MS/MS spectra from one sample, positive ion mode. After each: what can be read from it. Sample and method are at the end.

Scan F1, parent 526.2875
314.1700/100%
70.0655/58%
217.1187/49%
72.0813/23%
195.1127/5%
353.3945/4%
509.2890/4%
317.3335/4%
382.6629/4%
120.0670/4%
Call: Ion formula probably C24H40N5O8+. Retention time: 143 s.
Peak formulas, by exact mass: 314.1700 C14H24N3O5+; 217.1187 C9H17N2O4+; 195.1127 C10H15N2O2+; 72.0813 C4H10N+; 70.0655 C4H8N+

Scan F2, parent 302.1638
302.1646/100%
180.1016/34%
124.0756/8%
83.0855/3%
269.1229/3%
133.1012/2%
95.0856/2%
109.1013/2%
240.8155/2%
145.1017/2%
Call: Low-mass fragments fit 145.1017 C11H13+, 133.1012 C10H13+, 124.0756 C7H10NO+, 109.1013 C8H13+, 95.0856 C7H11+, 83.0855 C6H11+. No formula scored well. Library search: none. Retention time: 241 s.

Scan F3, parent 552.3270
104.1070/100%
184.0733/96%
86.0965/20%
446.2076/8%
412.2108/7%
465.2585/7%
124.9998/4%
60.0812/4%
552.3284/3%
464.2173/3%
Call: Tentatively the lipid LPC 18:2;O2 (C26H50NO9P, [M+H]+). Retention time: 277 s.
Peak formulas, by exact mass: 552.3284 C26H51NO9P+ precursor; 412.2108 C17H35NO8P+; 184.0733 C5H15NO4P+; 124.9998 C2H6O4P+; 104.1070 C5H14NO+; 86.0965 C5H12N+; 60.0812 C3H10N+

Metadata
Species: Mus musculus
MS platform: Q Exactive
Study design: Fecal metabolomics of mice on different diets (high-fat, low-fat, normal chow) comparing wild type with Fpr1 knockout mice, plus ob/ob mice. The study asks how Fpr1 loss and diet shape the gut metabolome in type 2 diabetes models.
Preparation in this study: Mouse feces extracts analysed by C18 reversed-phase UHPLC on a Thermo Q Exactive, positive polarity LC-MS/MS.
Sample metadata: material: feces; medium: high-fat diet
Project: SEED - Fpr1
Repository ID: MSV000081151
